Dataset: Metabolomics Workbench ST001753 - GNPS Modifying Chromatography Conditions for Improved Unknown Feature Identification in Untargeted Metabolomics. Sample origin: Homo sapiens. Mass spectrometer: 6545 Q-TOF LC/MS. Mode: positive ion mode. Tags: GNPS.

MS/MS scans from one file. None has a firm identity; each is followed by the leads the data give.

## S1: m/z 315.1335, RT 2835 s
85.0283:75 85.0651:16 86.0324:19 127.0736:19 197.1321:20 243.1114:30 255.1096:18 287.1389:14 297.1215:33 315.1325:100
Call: Best ion formula, uncertain: C17H19N2O4+. (p = 0.80).
Peak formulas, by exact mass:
m/z 315.1325 precursor
m/z 297.1215 C17H17N2O3+ loss of H2O
m/z 287.1389 C16H19N2O3+ loss of CO
m/z 243.1114 C14H15N2O2+ loss of C3H4O2
m/z 197.1321 C15H17+
m/z 85.0651 C5H9O+
m/z 85.0283 C4H5O2+

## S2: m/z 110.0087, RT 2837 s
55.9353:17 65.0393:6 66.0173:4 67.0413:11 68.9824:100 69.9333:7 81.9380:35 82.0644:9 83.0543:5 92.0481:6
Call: Reads as inorganic or metal-containing ion. (p = 0.80)

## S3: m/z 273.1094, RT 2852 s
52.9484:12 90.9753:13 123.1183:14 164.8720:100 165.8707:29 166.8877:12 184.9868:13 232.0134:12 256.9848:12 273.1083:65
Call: The ion is C14H18NaO4+. Another ion of the same compound would help confirm this. Some main peaks are unassigned, so the spectrum may be mixed.

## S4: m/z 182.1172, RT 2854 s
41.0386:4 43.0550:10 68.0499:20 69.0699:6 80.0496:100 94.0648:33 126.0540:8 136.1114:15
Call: [M+H]+ of C10H15NO2; best candidate, uncertain: 4-methyl-2-(1h-pyrrol-1-yl)pentanoic acid, CC(C)CC(C(=O)O)n1cccc1. (p = 0.70).
Peak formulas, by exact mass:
m/z 136.1114 C9H14N+ loss of CH2O2
m/z 126.0540 C6H8NO2+ loss of C4H8
m/z 94.0648 C6H8N+ loss of C4H8O2
m/z 80.0496 C5H6N+
m/z 69.0699 C5H9+
m/z 68.0499 C4H6N+
m/z 43.0550 C3H7+
m/z 41.0386 C3H5+
Possible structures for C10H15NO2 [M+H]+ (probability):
4-methyl-2-(1h-pyrrol-1-yl)pentanoic acid, CC(C)CC(C(=O)O)n1cccc1, p=70%
3-methyl-2-(pyrrol-1-ylmethyl)butanoic acid, CC(C)C(Cn1cccc1)C(=O)O, p=3%
something else, p=27%

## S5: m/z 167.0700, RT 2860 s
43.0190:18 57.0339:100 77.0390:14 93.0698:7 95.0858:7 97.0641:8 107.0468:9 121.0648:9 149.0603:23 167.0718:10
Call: Best ion formula, uncertain: C9H11O3+. This spectrum alone may not be enough to confirm it. (p = 0.73).
Peak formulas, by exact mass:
m/z 167.0718 precursor
m/z 149.0603 C9H9O2+ loss of H2O
m/z 121.0648 C8H9O+ loss of CH2O2
m/z 97.0641 C6H9O+ loss of C3H2O2
m/z 95.0858 C7H11+ loss of C2O3
m/z 93.0698 C7H9+ loss of C2H2O3
m/z 77.0390 C6H5+ loss of C3H6O3
m/z 57.0339 C3H5O+

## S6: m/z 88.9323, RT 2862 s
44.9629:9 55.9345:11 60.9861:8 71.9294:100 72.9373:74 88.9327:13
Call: Reads as inorganic or metal-containing ion. (p = 0.80)

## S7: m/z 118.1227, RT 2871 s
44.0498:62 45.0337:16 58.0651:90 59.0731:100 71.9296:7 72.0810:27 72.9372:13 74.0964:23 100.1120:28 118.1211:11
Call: [M+H]+ of C6H15NO, probably N,N-Diethylethanolamine, CCN(CC)CCO. (p = 0.79).
Peak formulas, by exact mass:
m/z 118.1211 precursor
m/z 100.1120 C6H14N+ loss of H2O
m/z 74.0964 C4H12N+ loss of C2H4O
m/z 72.0810 C4H10N+ loss of C2H6O
m/z 58.0651 C3H8N+ loss of C3H8O
m/z 45.0337 C2H5O+ loss of C4H11N
m/z 44.0498 C2H6N+ loss of C4H10O
Possible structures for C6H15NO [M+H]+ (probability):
N,N-Diethylethanolamine, CCN(CC)CCO, p=79%
something else, p=21%

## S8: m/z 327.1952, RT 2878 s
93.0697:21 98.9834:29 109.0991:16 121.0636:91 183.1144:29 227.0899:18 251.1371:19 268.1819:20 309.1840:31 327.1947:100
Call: [M+H-2H2O]+ of C21H30O5; best candidate, uncertain: Hydrocortisone, CC12CCC(=O)C=C1CCC1C2C(O)CC2(C)C1CCC2(O)C(=O)CO.

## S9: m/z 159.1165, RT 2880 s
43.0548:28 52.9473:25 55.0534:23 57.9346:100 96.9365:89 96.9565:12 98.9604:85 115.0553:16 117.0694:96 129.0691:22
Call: Best ion formula, uncertain: C12H15+. This spectrum alone may not be enough to confirm it. Some main peaks are unassigned, so the spectrum may be mixed.

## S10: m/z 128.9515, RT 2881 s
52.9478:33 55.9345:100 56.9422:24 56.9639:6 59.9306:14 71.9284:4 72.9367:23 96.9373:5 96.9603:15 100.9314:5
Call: Reads as inorganic or metal-containing ion. (p = 0.80)

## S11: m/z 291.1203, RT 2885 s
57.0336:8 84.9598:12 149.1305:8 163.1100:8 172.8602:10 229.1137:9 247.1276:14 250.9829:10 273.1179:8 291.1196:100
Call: Best ion formula, uncertain: C14H20NaO5+.

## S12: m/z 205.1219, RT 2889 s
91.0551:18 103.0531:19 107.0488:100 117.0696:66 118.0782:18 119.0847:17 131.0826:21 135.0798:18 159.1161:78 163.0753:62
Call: [M+H-H2O]+ of C13H18O3, probably 2-Hydroxyibuprofen, CC(C(=O)O)c1ccc(CC(C)(C)O)cc1. (p = 0.89).
Peak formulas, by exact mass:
m/z 163.0753 C10H11O2+ loss of C3H6
m/z 159.1161 C12H15+ loss of CH2O2
m/z 135.0798 C9H11O+ loss of C4H6O
m/z 119.0847 C9H11+ loss of C4H6O2
m/z 118.0782 C9H10+•
m/z 117.0696 C9H9+ loss of C4H8O2
m/z 107.0488 C7H7O+ loss of C6H10O
m/z 103.0531 C8H7+
Possible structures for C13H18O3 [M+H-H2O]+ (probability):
2-Hydroxyibuprofen, CC(C(=O)O)c1ccc(CC(C)(C)O)cc1, p=89%
something else, p=11%

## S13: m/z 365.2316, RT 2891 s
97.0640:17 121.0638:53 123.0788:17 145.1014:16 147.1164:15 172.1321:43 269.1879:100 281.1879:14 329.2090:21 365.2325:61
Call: Best ion formula, uncertain: C21H33O5+. This spectrum alone may not be enough to confirm it.

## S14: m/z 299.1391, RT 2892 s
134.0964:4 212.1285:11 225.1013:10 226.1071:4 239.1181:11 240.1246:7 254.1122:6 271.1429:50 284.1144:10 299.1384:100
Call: Best ion formula, uncertain: C17H19N2O3+. This scan alone may not settle the call. (p = 0.69).
Peak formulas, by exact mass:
m/z 299.1384 precursor
m/z 284.1144 C16H16N2O3+•
m/z 271.1429 C16H19N2O2+ loss of CO
m/z 240.1246 C15H16N2O+•
m/z 239.1181 C15H15N2O+ loss of C2H4O2
m/z 225.1013 C14H13N2O+ loss of C3H6O2
m/z 134.0964 C9H12N+

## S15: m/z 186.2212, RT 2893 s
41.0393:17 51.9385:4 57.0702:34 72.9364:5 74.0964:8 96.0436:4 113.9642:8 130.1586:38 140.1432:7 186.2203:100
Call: Neutral losses: C4H8 to 130.1586. Tentative formulas, best first: C12H28N+ 0.80. Top candidate: [M+H]+ of C12H27N. If C12H28N+: fragment formulas: 130.1586 C8H20N+, 74.0964 C4H12N+, 57.0702 C4H9+, 41.0393 C3H5+. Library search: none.
